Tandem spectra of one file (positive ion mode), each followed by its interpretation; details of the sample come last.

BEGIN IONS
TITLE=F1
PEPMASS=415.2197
102.0534 42 C4H8NO2+
110.0710 15
116.0696 24 C5H10NO2+
127.0855 17 C6H11N2O+
129.1010 27 C6H13N2O+
132.1028 12 C6H14NO2+
134.0584 10 C8H8NO+
136.0763 12 C8H10NO+
143.1178 10 C7H15N2O+
144.0793 36 C10H10N+
145.0822 10
146.0271 10
147.0727 10
149.0226 34 C8H5O3+
155.0812 50 C7H11N2O2+
156.1010 10 C8H14NO2+
158.0915 12
159.0750 15 C6H11N2O3+
178.1228 17 C11H16NO+
180.0646 14 C9H10NO3+
187.0729 18 C12H11O2+
197.1289 28 C10H17N2O2+
199.0711 10 C8H11N2O4+
213.1235 12 C10H17N2O3+
219.1099 100 C12H15N2O2+
220.1125 15
237.1201 17 C12H17N2O3+
243.1319 19 C11H19N2O4+
244.1290 16
251.1400 10
256.1263 14
265.1545 66
284.1257 44 C17H18NO3+
304.1585 25
318.1601 13
415.2203 22 C23H31N2O5+ precursor
END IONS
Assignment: Ion formula probably C23H31N2O5+. It comes off at 2.4 min.

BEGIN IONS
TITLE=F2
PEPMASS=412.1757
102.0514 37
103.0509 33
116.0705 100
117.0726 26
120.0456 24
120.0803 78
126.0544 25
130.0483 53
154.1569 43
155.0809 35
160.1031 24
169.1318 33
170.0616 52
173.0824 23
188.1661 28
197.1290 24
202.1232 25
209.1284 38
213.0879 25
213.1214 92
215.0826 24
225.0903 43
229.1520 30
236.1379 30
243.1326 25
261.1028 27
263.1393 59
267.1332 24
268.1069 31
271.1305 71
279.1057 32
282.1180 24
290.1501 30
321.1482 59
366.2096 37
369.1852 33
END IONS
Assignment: By mass alone: 154.1569 C10H20N+, 116.0705 C5H10NO2+. It comes off at 6.3 min.

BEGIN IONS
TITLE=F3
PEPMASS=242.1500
98.0583 12 C5H8NO+
103.0522 15 C8H7+
105.0686 100 C8H9+
106.0714 14
120.0799 20
122.0949 10 C8H12N+
130.0654 3
150.9854 4
154.0731 5
END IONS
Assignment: Ion formula probably C16H20NO+. It comes off at 8.9 min.

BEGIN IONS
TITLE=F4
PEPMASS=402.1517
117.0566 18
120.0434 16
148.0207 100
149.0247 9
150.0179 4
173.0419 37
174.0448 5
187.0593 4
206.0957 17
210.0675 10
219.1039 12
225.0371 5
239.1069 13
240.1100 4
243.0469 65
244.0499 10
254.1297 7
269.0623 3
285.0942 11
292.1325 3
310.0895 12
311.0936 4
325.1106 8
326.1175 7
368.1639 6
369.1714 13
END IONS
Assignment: Formula candidates: C25H24NO2S+ (100% of fragment height). It comes off at 11.2 min.

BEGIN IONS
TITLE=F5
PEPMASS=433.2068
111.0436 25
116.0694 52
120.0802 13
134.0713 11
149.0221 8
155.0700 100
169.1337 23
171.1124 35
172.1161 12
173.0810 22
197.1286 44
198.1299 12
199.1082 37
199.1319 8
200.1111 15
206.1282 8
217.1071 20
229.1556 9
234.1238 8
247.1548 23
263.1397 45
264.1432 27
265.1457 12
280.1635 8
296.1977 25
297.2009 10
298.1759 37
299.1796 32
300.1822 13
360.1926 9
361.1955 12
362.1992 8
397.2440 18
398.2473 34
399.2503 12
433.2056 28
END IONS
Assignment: By mass alone: 116.0694 C5H10NO2+. It comes off at 6.0 min.

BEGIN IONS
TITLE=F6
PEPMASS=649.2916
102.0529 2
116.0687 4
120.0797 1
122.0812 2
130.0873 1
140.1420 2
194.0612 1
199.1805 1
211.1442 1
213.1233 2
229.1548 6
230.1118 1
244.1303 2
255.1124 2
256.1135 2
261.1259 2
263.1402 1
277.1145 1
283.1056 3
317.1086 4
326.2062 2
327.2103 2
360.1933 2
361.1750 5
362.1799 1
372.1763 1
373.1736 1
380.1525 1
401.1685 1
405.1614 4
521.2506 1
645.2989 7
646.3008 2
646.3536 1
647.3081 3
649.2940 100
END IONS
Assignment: By mass alone: 140.1420 C9H18N+, 130.0873 C6H12NO2+, 116.0687 C5H10NO2+, 102.0529 C4H8NO2+. It comes off at 6.7 min.

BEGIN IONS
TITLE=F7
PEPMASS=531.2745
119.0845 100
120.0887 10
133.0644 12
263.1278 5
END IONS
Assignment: Formula candidates: C24H44NaO11+ (96% of fragment height). It comes off at 12.7 min.

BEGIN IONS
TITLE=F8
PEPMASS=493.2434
102.0538 15 C4H8NO2+
110.0697 25 C5H8N3+
116.0683 66
120.0813 14
131.0501 28 C9H7O+
134.0707 33 C7H8N3+
136.0755 19 C8H10NO+
154.1569 18 C10H20N+
159.0923 14 C10H11N2+
183.1480 29 C10H19N2O+
199.1088 14
206.1264 20 C11H16N3O+
209.0604 15 C14H9O2+
211.1431 27 C11H19N2O2+
212.1091 14
213.0881 28
213.1269 15 C15H17O+
217.1327 18 C13H17N2O+
229.1535 100 C11H21N2O3+
234.1270 16 C17H16N+
241.1908 15
245.1309 24 C19H17+
247.1546 37
252.1362 16 C17H18NO+
255.0780 13
261.1307 14
283.1117 18 C21H15O+
323.0974 16 C18H15N2O4+
326.1587 17
381.1815 14
408.1894 21 C23H26N3O4+ (C4H7NO lost)
409.1830 17 C22H25N4O4+ (C5H8O lost)
419.1617 17 C24H23N2O5+ (C3H10N2 lost)
440.2480 16
485.2784 20
489.2670 15
END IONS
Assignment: Ion formula probably C27H33N4O5+. This ion alone may not settle the call. It comes off at 6.8 min.

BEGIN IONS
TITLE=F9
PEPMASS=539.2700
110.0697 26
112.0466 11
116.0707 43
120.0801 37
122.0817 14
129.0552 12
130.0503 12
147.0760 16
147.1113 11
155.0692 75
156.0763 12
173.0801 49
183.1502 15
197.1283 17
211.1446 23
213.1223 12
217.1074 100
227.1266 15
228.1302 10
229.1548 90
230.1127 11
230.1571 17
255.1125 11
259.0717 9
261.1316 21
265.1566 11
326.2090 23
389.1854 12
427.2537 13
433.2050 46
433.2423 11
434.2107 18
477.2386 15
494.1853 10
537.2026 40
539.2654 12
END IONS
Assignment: By mass alone: 116.0707 C5H10NO2+. It comes off at 6.3 min.

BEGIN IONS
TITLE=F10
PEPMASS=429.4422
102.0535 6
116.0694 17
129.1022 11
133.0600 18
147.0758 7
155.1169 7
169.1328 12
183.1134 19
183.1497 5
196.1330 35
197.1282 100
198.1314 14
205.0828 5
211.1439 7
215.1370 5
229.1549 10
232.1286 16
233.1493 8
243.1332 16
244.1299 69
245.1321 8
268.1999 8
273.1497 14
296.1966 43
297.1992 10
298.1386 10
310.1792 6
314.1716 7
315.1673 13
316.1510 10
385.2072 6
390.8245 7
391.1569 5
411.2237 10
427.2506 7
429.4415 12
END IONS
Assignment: By mass alone: 116.0694 C5H10NO2+, 102.0535 C4H8NO2+. It comes off at 3.7 min.

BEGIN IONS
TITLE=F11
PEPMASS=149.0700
95.0102 17
95.0482 16 C6H7O+ (C2H2N2 lost)
95.8907 15
96.0434 11 C5H6NO+ (C3H3N lost)
100.1117 8
102.0616 11
103.0530 100
104.0498 34 C7H6N+ (CH3NO lost)
104.0738 9
105.0436 21 C6H5N2+ (C2H4O lost)
105.0580 11
105.0726 11
106.0512 38
106.0644 55 C7H8N+ (HNCO lost)
107.0356 7
107.0605 12 C6H7N2+ (C2H2O lost)
107.0740 28
108.0441 9 C6H6NO+ (C2H3N lost)
109.0749 30
115.0714 8
118.0572 12
119.0686 14
119.9784 20
120.0817 9
121.0763 9 C7H9N2+ (CO lost)
122.0820 11
123.0899 14
125.1056 32
130.0413 15
130.0713 13
131.0520 13
132.0429 81 C8H6NO+ (NH3 lost)
133.0776 11
134.0455 74
144.0410 11
147.0544 32
END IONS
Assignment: C8H9N2O+; most likely C8H8N2O as [M+H]+. No structure assigned. It comes off at 2.5 min.
Chance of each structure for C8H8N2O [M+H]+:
- 25% 5-methoxybenzimidazole, COc1ccc2nc[nH]c2c1
- 75% not listed

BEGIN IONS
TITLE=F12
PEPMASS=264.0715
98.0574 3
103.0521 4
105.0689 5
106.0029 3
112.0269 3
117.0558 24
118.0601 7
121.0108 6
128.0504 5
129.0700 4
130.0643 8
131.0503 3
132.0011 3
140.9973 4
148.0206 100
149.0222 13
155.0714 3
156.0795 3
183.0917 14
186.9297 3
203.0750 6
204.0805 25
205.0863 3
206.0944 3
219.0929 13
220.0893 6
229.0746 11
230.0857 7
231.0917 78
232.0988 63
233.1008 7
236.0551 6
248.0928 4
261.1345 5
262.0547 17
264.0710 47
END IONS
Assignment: Formula candidates: C10H18NO3S2+ (76% of fragment height). It comes off at 8.9 min.

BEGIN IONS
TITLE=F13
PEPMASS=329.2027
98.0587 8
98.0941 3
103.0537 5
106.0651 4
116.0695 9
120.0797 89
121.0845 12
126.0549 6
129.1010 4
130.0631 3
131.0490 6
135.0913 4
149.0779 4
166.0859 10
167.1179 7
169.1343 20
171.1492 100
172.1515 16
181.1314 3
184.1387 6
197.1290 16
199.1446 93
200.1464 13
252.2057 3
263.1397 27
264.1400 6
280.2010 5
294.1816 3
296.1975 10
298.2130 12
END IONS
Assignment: By mass alone: 169.1343 C9H17N2O+, 116.0695 C5H10NO2+. It comes off at 5.9 min.

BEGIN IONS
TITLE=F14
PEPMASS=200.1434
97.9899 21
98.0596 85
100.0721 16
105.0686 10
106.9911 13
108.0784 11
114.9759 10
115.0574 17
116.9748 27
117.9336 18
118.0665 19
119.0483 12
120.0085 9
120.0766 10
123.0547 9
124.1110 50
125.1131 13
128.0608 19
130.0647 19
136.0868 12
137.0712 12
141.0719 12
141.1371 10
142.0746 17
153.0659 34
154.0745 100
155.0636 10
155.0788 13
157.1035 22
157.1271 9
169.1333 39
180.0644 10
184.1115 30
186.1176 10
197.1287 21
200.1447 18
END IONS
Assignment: Mass differences fit C3H9N to 141.0719. It comes off at 5.9 min.

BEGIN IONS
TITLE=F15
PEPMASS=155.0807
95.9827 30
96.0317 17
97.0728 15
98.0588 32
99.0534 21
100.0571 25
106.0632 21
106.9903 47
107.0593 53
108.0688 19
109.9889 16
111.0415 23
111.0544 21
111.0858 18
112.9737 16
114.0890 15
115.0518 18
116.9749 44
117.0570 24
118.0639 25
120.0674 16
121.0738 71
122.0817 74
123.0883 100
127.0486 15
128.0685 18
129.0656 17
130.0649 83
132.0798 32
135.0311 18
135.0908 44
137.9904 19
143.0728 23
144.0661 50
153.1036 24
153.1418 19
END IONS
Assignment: Mass differences fit C2H4 to 127.0486. It comes off at 1.9 min.

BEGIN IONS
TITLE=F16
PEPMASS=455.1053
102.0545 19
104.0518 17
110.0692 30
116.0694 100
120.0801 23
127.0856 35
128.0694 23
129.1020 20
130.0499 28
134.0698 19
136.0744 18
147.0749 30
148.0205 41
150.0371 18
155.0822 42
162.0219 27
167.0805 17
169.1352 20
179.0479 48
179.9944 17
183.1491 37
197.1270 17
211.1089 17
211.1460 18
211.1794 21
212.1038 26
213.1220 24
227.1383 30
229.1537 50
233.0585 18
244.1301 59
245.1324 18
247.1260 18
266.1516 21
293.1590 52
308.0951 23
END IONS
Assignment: Formula candidates: C14H23N4O11S+ (100% of fragment height). By mass alone: 116.0694 C5H10NO2+, 102.0545 C4H8NO2+. It comes off at 5.4 min.

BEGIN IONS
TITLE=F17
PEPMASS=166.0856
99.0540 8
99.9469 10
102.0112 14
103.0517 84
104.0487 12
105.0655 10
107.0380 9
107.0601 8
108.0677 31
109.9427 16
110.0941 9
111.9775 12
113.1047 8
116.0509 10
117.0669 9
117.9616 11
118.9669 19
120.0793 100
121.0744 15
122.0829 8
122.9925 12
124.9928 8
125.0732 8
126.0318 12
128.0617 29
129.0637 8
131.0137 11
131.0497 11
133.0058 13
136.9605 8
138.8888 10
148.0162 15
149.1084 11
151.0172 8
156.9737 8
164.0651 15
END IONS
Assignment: Ion formula C9H12NO2+; adduct and structure open. Much of the strong signal is not assigned to this ion. It comes off at 7.5 min.

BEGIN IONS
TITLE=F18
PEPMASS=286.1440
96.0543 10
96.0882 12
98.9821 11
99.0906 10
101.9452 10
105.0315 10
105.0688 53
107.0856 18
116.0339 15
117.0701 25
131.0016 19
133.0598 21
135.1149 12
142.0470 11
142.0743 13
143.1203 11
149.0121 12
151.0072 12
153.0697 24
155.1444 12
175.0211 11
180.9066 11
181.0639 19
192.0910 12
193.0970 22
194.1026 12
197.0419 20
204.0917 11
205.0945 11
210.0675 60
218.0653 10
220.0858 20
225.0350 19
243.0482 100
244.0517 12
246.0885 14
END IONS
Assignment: By mass alone: 107.0856 C8H11+, 99.0906 C5H11N2+. It comes off at 7.6 min.

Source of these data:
Species: Photorhabdus or Xenorhabdus
Acquired on: impact
Preparation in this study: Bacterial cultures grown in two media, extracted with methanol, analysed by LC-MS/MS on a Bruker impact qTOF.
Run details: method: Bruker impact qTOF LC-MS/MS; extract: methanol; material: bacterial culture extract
Dataset: PhotoXeno Thai screen
